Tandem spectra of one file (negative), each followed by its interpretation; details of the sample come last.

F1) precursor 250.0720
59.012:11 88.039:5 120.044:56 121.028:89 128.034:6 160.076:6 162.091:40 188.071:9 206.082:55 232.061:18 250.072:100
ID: C12H12NO5-; most likely C12H13NO5 as [M-H]-. No structure assigned. Energy setting: 27.5.

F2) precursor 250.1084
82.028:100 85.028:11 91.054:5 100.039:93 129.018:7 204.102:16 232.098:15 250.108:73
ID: Precursor loses H2O to 232.098, CH2O2 to 204.102. Energy setting: 27.5.

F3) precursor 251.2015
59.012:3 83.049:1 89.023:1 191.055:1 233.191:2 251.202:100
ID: Ion formula C16H27O2-; adduct and structure open. Energy setting: 27.5.

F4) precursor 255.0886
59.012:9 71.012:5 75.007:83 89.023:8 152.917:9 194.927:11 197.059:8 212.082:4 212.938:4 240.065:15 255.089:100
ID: Tentative formulas, best first: C13H11N4O2- 0.28. Energy setting: 27.5.

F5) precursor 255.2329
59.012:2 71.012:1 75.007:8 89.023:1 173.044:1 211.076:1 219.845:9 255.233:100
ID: Best ion formula, uncertain: C16H31O2-. Energy setting: 27.5.

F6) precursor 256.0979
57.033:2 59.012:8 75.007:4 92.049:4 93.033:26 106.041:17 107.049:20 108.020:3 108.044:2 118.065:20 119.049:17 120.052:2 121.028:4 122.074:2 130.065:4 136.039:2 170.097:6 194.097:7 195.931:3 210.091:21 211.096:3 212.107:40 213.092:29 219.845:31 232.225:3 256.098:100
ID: Ion formula C15H14NO3-; adduct and structure open. Energy setting: 27.5.

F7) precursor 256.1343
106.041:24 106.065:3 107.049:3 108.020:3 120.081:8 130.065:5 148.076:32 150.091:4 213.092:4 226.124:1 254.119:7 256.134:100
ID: C16H18NO2-; most likely C16H19NO2 as [M-H]-. No structure assigned. Energy setting: 27.5.

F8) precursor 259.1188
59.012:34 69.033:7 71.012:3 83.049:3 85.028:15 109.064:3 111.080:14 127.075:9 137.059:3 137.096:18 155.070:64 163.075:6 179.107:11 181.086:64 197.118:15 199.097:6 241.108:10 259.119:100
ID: C12H19O6-; most likely C12H20O6 as [M-H]-. No structure assigned. Energy setting: 27.5.

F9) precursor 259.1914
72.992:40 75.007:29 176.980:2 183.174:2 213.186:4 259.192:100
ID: Best ion formula, uncertain: C14H27O4-. Energy setting: 27.5.

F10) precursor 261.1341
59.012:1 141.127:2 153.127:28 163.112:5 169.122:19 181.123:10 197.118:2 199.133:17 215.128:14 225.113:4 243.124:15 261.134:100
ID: Ion formula C12H21O6-; adduct and structure open. Energy setting: 27.5.

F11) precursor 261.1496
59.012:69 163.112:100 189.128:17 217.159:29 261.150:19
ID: C16H21O3-; most likely C16H22O3 as [M-H]-. No structure assigned. Energy setting: 27.5.

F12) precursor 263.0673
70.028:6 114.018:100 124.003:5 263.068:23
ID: Best ion formula, uncertain: C12H11N2O5-. Energy setting: 27.5.

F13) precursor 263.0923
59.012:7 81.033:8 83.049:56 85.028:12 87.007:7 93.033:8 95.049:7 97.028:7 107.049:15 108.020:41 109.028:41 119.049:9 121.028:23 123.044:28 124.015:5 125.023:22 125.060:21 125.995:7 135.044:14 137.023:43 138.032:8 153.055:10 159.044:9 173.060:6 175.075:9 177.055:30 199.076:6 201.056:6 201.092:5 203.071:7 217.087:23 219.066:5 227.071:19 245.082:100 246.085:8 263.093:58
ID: Ion formula C14H15O5-; adduct and structure open. Energy setting: 27.5.

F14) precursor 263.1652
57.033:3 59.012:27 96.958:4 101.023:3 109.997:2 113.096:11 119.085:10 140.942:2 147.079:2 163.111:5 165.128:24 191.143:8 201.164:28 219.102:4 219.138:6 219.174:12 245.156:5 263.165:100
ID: C16H23O3-; most likely C16H24O3 as [M-H]-. No structure assigned. Energy setting: 27.5.

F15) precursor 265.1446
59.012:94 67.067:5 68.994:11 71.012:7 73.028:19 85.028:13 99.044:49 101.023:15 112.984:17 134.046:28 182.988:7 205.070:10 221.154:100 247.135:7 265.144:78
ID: C15H21O4-; most likely C15H22O4 as [M-H]-. No structure assigned. Energy setting: 27.5.

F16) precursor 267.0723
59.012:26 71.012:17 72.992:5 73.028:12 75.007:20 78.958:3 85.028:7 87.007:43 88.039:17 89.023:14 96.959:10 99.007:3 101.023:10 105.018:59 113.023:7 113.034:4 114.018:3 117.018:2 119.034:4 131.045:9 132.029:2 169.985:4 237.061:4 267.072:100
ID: Best ion formula, uncertain: C9H15O9-. This spectrum alone may not be enough to confirm it. Energy setting: 27.5.

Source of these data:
Species named by the depositors: Marchantia polymorpha
Mass spectrometer: Q Exactive
Dataset: Reference metabolome of Marchantia polymorpha, several tissues, redundant spectra removed
